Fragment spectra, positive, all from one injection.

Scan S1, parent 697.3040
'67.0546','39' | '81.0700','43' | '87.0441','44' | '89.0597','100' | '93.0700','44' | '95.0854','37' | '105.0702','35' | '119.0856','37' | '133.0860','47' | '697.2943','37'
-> Low-mass fragments fit 119.0856 C9H11+, 105.0702 C8H9+, 95.0854 C7H11+, 93.0700 C7H9+, 89.0597 C4H9O2+, 87.0441 C4H7O2+, 81.0700 C6H9+, 67.0546 C5H7+. Commonly read as 89.0597 (polyethylene glycol unit), though other structures fit. Candidate ion formulas, none certain: C29H49N2O17+ 0.15. It comes off at 336 s.

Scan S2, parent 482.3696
'57.0340','100' <C3H5O+> | '59.0496','29' <C3H7O+> | '81.0700','11' <C6H9+> | '85.0285','6' <C4H5O2+> | '99.0804','22' <C6H11O+> | '101.0961','6' <C6H13O+> | '115.0753','18' <C6H11O2+> | '117.0909','9' <C6H13O2+> | '157.1223','54' <C9H17O2+> | '423.2358','7'
-> C24H52NO8+; most likely C24H48O8 as [M+NH4]+. No structure assigned. Confidence 0.88. It comes off at 332 s.
Structure candidates for C24H48O8 [M+NH4]+, most likely first: C=CCOCC(C)OCC(C)OCC(C)OCC(C)OCC(C)OCC(C)OCC(C)O (in silico) (0.10); 1,5,9,13,17,21,25,29-octaoxacyclodotriacontane, C1COCCCOCCCOCCCOCCCOCCCOCCCOCCCOC1 (0.08); other (0.82)

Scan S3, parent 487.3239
'95.0855','6' <C7H11+> | '131.0856','5' <C10H11+> | '162.1125','14' | '163.1162','5' | '173.1325','9' <C13H17+> | '231.1744','8' <C16H23O+> | '291.1951','5' | '419.1774','7' | '445.2774','6' <C21H42NaO8+ (loss of C3H6)> | '487.3243','100' <precursor>
-> C24H48NaO8+; most likely C24H48O8 as [M+Na]+. No structure assigned. Another ion of the same compound would help confirm this. Confidence 0.82. It comes off at 332 s.

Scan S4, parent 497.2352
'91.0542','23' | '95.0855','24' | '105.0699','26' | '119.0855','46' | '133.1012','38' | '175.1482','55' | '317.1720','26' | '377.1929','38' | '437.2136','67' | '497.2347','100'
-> Losses from the precursor: C2H4O2 to 437.2136, C6H12O6 to 317.1720. Low-mass fragments fit 119.0855 C9H11+, 105.0699 C8H9+, 95.0855 C7H11+, 91.0542 C7H7+. Commonly read as 91.0542 (benzyl or tropylium), though other structures fit. Candidate ion formulas, none certain: C23H38NaO10+ 0.14. It comes off at 335 s.

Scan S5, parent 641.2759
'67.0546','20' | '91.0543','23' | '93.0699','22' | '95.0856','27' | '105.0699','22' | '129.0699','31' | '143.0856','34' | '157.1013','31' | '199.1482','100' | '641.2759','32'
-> Candidate ion formulas, none certain: C26H45N2O16+ 0.62; C38H41O9+ 0.10. Assuming C26H45N2O16+: assigned ions: 199.1482 C15H19+, 157.1013 C12H13+, 143.0856 C11H11+, 129.0699 C10H9+, 105.0699 C8H9+, 95.0856 C7H11+, 93.0699 C7H9+, 91.0543 C7H7+, 67.0546 C5H7+. It comes off at 333 s.

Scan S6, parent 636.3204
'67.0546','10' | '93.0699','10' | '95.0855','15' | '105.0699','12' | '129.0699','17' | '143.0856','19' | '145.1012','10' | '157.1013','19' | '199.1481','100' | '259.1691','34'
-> Low-mass fragments fit 157.1013 C12H13+, 145.1012 C11H13+, 143.0856 C11H11+, 129.0699 C10H9+, 105.0699 C8H9+, 95.0855 C7H11+, 93.0699 C7H9+, 67.0546 C5H7+. It comes off at 335 s.

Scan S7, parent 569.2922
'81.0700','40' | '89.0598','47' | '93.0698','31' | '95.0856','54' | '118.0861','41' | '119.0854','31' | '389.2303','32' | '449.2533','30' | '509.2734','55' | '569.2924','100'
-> Losses from the precursor: C6H12O6 to 389.2303. Low-mass fragments fit 119.0854 C9H11+, 118.0861 C5H12NO2+, 95.0856 C7H11+, 93.0698 C7H9+, 89.0598 C4H9O2+, 81.0700 C6H9+. Commonly read as 89.0598 (polyethylene glycol unit), though other structures fit. It comes off at 334 s.

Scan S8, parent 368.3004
'59.0496','14' <C3H7O+> | '81.0701','6' <C6H9+> | '85.0286','4' <C4H5O2+> | '87.0442','9' <C4H7O2+> | '95.0855','5' <C7H11+> | '103.0754','100' <C5H11O2+> | '121.1012','6' <C9H13+> | '307.1877','6' | '308.1913','4' | '368.3014','14' <precursor>
-> [M+NH4]+ of C18H38O6; best candidate, uncertain: CCCCOCCOCCOCCOCCOCCOCCCC. A better scan would help confirm this. Confidence 0.57. It comes off at 335 s.
Structure candidates for C18H38O6 [M+NH4]+, most likely first: CCCCOCCOCCOCCOCCOCCOCCCC (0.57); other (0.43)

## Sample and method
Source: Homo sapiens
Instrument: Q Exactive
Study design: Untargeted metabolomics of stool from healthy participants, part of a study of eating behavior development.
Clinical group: healthy
Extract: ethanol-water (9:1)
Method: C18 RP-UHPLC, Q Exactive, positive mode
Material: stool
Data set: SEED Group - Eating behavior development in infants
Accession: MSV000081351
